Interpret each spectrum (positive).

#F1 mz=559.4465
109.101 9 C8H13+
135.115 12 C10H15+
149.131 8 C11H17+
191.178 100 C14H23+
192.181 8
203.178 21 C15H23+
217.193 22
243.209 9
407.364 8
423.355 12 C25H47N2O3+ (loss of C9H12O)
425.374 9
441.369 21
524.406 92 C34H54NO3+ (loss of H2O + NH3)
525.407 19
-> Likely formula C34H55NO4 ([M+NH4]+, ion C34H59N2O4+). Estimated probability 0.83. Observed at 12.2 min.

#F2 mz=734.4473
263.141 13 C19H19O+
281.151 20 C19H21O2+
291.136 33 C20H19O2+
309.147 100 C20H21O3+
310.149 13
327.156 29 C20H23O4+
327.191 8 C21H27O3+
369.166 10
407.219 38
425.229 28 C26H33O5+
485.249 8 C28H37O7+
523.302 8
583.319 8
734.442 8 C40H64NO11+ (precursor)
-> Ion formula probably C40H64NO11+. Estimated probability 0.59. Observed at 12.2 min.

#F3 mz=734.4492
263.141 9 C19H19O+
281.152 16 C19H21O2+
291.136 27 C20H19O2+
309.147 100 C20H21O3+
310.150 11
327.157 25 C20H23O4+
369.168 9 C22H25O5+
407.220 40
425.230 26 C26H33O5+
485.251 9 C28H37O7+
523.302 8
541.314 7 C32H45O7+ (loss of C8H19NO4)
583.323 9
734.444 8 C40H64NO11+ (precursor)
-> Ion formula probably C40H64NO11+. Estimated probability 0.59. Observed at 12.3 min.

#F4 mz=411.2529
71.085 6 C5H11+
99.081 4
141.090 4
173.094 5
239.104 5 C16H15O2+ (loss of C10H20O2)
267.173 6 C19H23O+ (loss of C7H12O3)
285.181 3
295.167 28 C20H23O2+ (loss of C6H12O2)
296.169 4
297.216 2
313.177 100 C20H25O3+ (loss of C6H10O)
314.180 15
323.163 3
411.249 13 C26H35O4+ (precursor)
-> Ion formula probably C26H35O4+. May be an in-source fragment. Estimated probability 0.68. Observed at 12.3 min.

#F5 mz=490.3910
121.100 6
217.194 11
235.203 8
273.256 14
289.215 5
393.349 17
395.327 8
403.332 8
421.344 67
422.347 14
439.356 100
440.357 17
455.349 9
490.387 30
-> Ion formula probably C30H52NO4+. Observed at 12.3 min.

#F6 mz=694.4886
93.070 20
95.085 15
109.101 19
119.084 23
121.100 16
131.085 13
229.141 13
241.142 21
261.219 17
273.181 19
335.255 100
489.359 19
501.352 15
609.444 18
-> Small ions: 93.070 C7H9+. Tentative formulas, best first: C39H68NO9+ (100% of fragment height). Observed at 12.3 min.

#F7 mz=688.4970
107.048 9 C7H7O+
109.100 12 C8H13+
119.083 9
121.100 8
135.115 9
241.142 8 C13H21O4+
255.157 14 C14H23O4+
267.153 13
271.165 8
313.271 100 C19H37O3+
314.273 16
441.368 11
467.368 9 C28H51O5+
585.446 10
-> Ion formula probably C37H70NO10+. This ion alone may not settle the call. Estimated probability 0.52. Observed at 12.4 min.

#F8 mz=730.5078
93.068 43 C7H9+
97.103 38
107.084 52 C8H11+
109.100 51 C8H13+
133.099 36
193.120 66 C12H17O2+
229.140 72
267.153 90
269.178 54
277.213 48 C18H29O2+
335.251 69
401.257 46
595.377 48
730.505 100 C39H72NO11+ (precursor)
-> Composition C39H72NO11+; not identified further. Estimated probability 0.97. Observed at 12.4 min.

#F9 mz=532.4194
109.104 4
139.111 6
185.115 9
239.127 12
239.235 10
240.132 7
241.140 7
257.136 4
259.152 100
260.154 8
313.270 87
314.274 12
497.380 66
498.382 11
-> Mass differences fit H2O + NH3 to 497.380. Observed at 12.4 min.

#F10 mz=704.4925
109.100 13 C8H13+
121.101 12
149.132 12 C11H17+
161.132 13 C12H17+
163.147 13 C12H19+
175.147 19 C13H19+
189.162 12 C14H21+
191.178 58 C14H23+
203.178 14 C15H23+
217.192 12
313.271 19 C19H37O3+
425.374 36
441.368 100
459.378 21
-> Likely formula C37H66O11 ([M+NH4]+, ion C37H70NO11+). Estimated probability 0.85. Observed at 12.4 min.

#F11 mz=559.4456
109.100 10 C8H13+
121.102 7
135.115 11 C10H15+
161.131 8 C12H17+
177.161 7
191.179 37 C14H23+
203.178 18 C15H23+
217.193 23
231.171 8
407.359 9 C25H47N2O2+ (loss of C9H12O2)
423.358 19
441.369 15
524.405 100 C34H54NO3+ (loss of H2O + NH3)
525.406 24
-> Likely formula C34H55NO4 ([M+NH4]+, ion C34H59N2O4+). Estimated probability 0.82. Observed at 12.4 min.

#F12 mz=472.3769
123.116 21 C9H15+
137.133 21 C10H17+
157.099 14 C12H13+
183.115 16 C14H15+
243.173 42 C17H23O+
255.172 24 C18H23O+
273.256 22 C20H33+ (loss of C10H17NO3)
281.222 21
293.224 22
427.353 56 C29H47O2+ (loss of CH3NO)
437.335 51
455.348 100 C30H47O3+ (loss of NH3)
456.351 24
472.374 48 C30H50NO3+ (precursor)
-> Likely formula C30H46O3 ([M+NH4]+, ion C30H50NO3+). A better scan would help confirm this. Estimated probability 0.91. Observed at 12.5 min.

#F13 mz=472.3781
121.102 17
183.115 15 C14H15+
243.169 36
255.172 24 C18H23O+
281.224 24 C21H29+ (loss of C9H21NO3)
293.223 32
369.273 13
421.340 28
427.354 45 C29H47O2+ (loss of CH3NO)
428.353 13 C28H46NO2+ (loss of C2H4O)
437.340 35 C30H45O2+ (loss of H2O + NH3)
455.347 100 C30H47O3+ (loss of NH3)
456.351 20
472.372 39 C30H50NO3+ (precursor)
-> Ion formula probably C30H50NO3+. Estimated probability 0.78. Observed at 12.5 min.

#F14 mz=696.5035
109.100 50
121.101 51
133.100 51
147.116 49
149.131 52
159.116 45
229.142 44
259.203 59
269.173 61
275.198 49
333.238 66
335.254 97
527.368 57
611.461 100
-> Tentative formulas, best first: C39H70NO9+ (95% of fragment height). Observed at 12.5 min.

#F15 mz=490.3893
95.084 11 C7H11+
109.100 14 C8H13+
123.115 11 C9H15+
181.122 15 C11H17O2+
205.192 25
409.345 16 C29H45O+ (loss of CH7NO3)
427.352 47 C29H47O2+ (loss of CH5NO2)
437.335 19
439.352 18
455.349 83 C30H47O3+ (loss of H2O + NH3)
456.353 17
473.358 64 C30H49O4+ (loss of NH3)
474.365 10
490.383 100 C30H52NO4+ (precursor)
-> Ion formula probably C30H52NO4+. Estimated probability 0.81. Observed at 12.6 min.

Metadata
Organism: Euphorbia cyparissias
Mass spectrometer: Maxis II q-TOF
Preparation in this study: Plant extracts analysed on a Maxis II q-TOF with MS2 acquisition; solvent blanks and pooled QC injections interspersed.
Study: Various plant parts
